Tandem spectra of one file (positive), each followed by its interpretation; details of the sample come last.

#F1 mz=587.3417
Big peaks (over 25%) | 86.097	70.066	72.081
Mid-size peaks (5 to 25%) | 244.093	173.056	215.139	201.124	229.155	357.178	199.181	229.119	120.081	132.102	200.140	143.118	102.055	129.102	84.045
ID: Best ion formula, uncertain: C26H47N6O9+. This scan alone may not settle the call. RT = 2.6 min.
Peaks: 357.178 C15H25N4O6+; 244.093 C9H14N3O5+; 229.155 C11H21N2O3+; 215.139 C10H19N2O3+; 201.124 C9H17N2O3+; 200.140 C9H18N3O2+; 199.181 C11H23N2O+; 173.056 C6H9N2O4+; 143.118 C7H15N2O+; 132.102 C6H14NO2+; 102.055 C4H8NO2+; 86.097 C5H12N+; 84.045 C4H6NO+; 72.081 C4H10N+; 70.066 C4H8N+

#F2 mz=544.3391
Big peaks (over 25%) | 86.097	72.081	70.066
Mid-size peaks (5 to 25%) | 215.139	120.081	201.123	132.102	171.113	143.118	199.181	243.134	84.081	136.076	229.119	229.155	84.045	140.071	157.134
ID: Fragments with one fitting formula: 86.097 C5H12N+, 84.081 C5H10N+, 84.045 C4H6NO+, 72.081 C4H10N+, 70.066 C4H8N+. Commonly read as 86.097 (leucine or isoleucine immonium), 70.066 (proline immonium), though other structures fit. No formula scored well. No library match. RT = 2.6 min

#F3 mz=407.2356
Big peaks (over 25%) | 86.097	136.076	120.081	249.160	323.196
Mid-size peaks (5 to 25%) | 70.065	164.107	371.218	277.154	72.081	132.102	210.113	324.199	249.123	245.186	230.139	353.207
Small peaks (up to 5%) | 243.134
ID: Fragments with one fitting formula: 86.097 C5H12N+, 72.081 C4H10N+, 70.065 C4H8N+. Commonly read as 86.097 (leucine or isoleucine immonium), though other structures fit. No formula scored well. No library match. RT = 2.6 min

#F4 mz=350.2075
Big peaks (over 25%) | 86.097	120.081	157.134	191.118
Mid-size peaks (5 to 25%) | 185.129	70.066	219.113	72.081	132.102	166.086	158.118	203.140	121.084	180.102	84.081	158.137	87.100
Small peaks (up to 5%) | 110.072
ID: Tentatively Ala-Phe-Ile, CCC(C)C(NC(=O)C(Cc1ccccc1)NC(=O)C(C)N)C(=O)O or a related isomer (C18H27N3O4, [M+H]+). RT = 2.6 min.
Peaks: 219.113 C12H15N2O2+; 203.140 C9H19N2O3+; 191.118 C11H15N2O+; 185.129 C9H17N2O2+; 180.102 C10H14NO2+; 166.086 C9H12NO2+; 158.118 C8H16NO2+; 157.134 C8H17N2O+; 132.102 C6H14NO2+; 110.072 C5H8N3+; 86.097 C5H12N+; 84.081 C5H10N+; 72.081 C4H10N+; 70.066 C4H8N+
Possible structures for C18H27N3O4 [M+H]+ (probability): 16% Ala-Phe-Leu, CC(C)CC(NC(=O)C(Cc1ccccc1)NC(=O)C(C)N)C(=O)O; 12% Ala-Phe-Ile, CCC(C)C(NC(=O)C(Cc1ccccc1)NC(=O)C(C)N)C(=O)O; 72% none of these

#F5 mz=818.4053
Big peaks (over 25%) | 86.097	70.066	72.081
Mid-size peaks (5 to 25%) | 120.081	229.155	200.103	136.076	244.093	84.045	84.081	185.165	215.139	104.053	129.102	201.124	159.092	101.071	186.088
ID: Fragments with one fitting formula: 159.092 C10H11N2+, 101.071 C4H9N2O+, 86.097 C5H12N+, 84.081 C5H10N+, 84.045 C4H6NO+, 72.081 C4H10N+, 70.066 C4H8N+. Commonly read as 86.097 (leucine or isoleucine immonium), 70.066 (proline immonium), though other structures fit. No formula scored well. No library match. RT = 2.6 min

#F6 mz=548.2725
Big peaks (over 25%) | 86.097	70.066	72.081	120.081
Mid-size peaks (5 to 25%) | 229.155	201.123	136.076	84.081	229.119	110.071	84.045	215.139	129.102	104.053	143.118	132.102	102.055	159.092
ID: Fragments with one fitting formula: 159.092 C10H11N2+, 102.055 C4H8NO2+, 86.097 C5H12N+, 84.081 C5H10N+, 84.045 C4H6NO+, 72.081 C4H10N+, 70.066 C4H8N+. Commonly read as 86.097 (leucine or isoleucine immonium), 70.066 (proline immonium), though other structures fit. No formula scored well. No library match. RT = 2.6 min

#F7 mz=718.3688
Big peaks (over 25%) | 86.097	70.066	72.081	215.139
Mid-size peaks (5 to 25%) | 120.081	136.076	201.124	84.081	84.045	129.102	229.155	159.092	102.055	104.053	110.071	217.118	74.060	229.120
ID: Fragments with one fitting formula: 159.092 C10H11N2+, 102.055 C4H8NO2+, 86.097 C5H12N+, 84.081 C5H10N+, 84.045 C4H6NO+, 74.060 C3H8NO+, 72.081 C4H10N+, 70.066 C4H8N+. Commonly read as 86.097 (leucine or isoleucine immonium), 70.066 (proline immonium), though other structures fit. No formula scored well. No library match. RT = 2.6 min

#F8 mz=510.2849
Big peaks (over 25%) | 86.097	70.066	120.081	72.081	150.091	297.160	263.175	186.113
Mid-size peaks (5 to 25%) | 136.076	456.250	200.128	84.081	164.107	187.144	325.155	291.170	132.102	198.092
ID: Fragments with one fitting formula: 86.097 C5H12N+, 84.081 C5H10N+, 72.081 C4H10N+, 70.066 C4H8N+. Commonly read as 84.081 (lysine or pipecolate immonium), 70.066 (proline immonium), though other structures fit. No formula scored well. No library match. RT = 2.6 min

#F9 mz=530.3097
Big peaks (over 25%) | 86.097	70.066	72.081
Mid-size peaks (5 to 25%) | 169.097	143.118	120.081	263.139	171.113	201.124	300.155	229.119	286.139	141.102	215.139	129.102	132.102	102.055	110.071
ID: Fragments with one fitting formula: 102.055 C4H8NO2+, 86.097 C5H12N+, 72.081 C4H10N+, 70.066 C4H8N+. Commonly read as 86.097 (leucine or isoleucine immonium), 70.066 (proline immonium), though other structures fit. No formula scored well. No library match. RT = 2.6 min

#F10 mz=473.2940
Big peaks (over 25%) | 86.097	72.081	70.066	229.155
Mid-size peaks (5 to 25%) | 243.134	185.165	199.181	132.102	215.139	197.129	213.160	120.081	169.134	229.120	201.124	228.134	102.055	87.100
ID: Best ion formula, uncertain: C22H41N4O7+. This scan alone may not settle the call. RT = 2.6 min.
Peaks: 243.134 C11H19N2O4+; 229.155 C11H21N2O3+; 228.134 C10H18N3O3+; 215.139 C10H19N2O3+; 213.160 C11H21N2O2+; 201.124 C9H17N2O3+; 199.181 C11H23N2O+; 197.129 C10H17N2O2+; 185.165 C10H21N2O+; 169.134 C9H17N2O+; 132.102 C6H14NO2+; 102.055 C4H8NO2+; 86.097 C5H12N+; 72.081 C4H10N+; 70.066 C4H8N+

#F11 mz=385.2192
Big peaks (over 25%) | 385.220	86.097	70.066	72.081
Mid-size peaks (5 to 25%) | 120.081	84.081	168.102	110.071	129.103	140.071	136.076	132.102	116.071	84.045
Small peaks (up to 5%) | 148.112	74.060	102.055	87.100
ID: Fragments with one fitting formula: 148.112 C10H14N+, 116.071 C5H10NO2+, 102.055 C4H8NO2+, 86.097 C5H12N+, 84.081 C5H10N+, 84.045 C4H6NO+, 74.060 C3H8NO+, 72.081 C4H10N+, 70.066 C4H8N+. Commonly read as 86.097 (leucine or isoleucine immonium), 84.081 (lysine or pipecolate immonium), 70.066 (proline immonium), though other structures fit. No formula scored well. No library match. RT = 2.6 min

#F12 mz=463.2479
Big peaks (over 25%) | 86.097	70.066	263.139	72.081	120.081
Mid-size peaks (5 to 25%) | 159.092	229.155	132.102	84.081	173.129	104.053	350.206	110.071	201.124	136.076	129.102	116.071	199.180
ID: Fragments with one fitting formula: 159.092 C10H11N2+, 116.071 C5H10NO2+, 86.097 C5H12N+, 84.081 C5H10N+, 72.081 C4H10N+, 70.066 C4H8N+. Commonly read as 159.092 (tryptophan immonium), 86.097 (leucine or isoleucine immonium), 70.066 (proline immonium), though other structures fit. No formula scored well. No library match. RT = 2.6 min

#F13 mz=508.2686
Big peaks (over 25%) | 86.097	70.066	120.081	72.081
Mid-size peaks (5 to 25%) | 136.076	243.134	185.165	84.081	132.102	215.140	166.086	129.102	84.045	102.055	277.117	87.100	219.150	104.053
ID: Fragments with one fitting formula: 102.055 C4H8NO2+, 86.097 C5H12N+, 84.081 C5H10N+, 84.045 C4H6NO+, 72.081 C4H10N+, 70.066 C4H8N+. Commonly read as 86.097 (leucine or isoleucine immonium), 70.066 (proline immonium), though other structures fit. No formula scored well. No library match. RT = 2.7 min

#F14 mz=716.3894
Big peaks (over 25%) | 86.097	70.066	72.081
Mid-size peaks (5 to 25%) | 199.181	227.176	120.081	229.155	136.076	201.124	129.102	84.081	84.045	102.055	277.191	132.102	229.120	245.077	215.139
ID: Fragments with one fitting formula: 102.055 C4H8NO2+, 86.097 C5H12N+, 84.081 C5H10N+, 84.045 C4H6NO+, 72.081 C4H10N+, 70.066 C4H8N+. Commonly read as 86.097 (leucine or isoleucine immonium), 70.066 (proline immonium), though other structures fit. No formula scored well. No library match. RT = 2.7 min

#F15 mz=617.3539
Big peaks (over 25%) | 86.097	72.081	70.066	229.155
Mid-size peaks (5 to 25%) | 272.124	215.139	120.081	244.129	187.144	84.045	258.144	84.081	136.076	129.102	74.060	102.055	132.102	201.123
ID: Best ion formula, uncertain: C27H49N6O10+. RT = 2.7 min.
Peaks: 272.124 C11H18N3O5+; 258.144 C11H20N3O4+; 244.129 C10H18N3O4+; 229.155 C11H21N2O3+; 215.139 C10H19N2O3+; 201.123 C9H17N2O3+; 187.144 C9H19N2O2+; 136.076 C8H10NO+; 132.102 C6H14NO2+; 102.055 C4H8NO2+; 86.097 C5H12N+; 84.081 C5H10N+; 84.045 C4H6NO+; 74.060 C3H8NO+; 72.081 C4H10N+; 70.066 C4H8N+

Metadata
Sample origin: Mus musculus
Instrument: QExactive
Strain: DBA/2J
Time: 2 weeks
Material: feces
Title: Mouse Paroxetine administration
MassIVE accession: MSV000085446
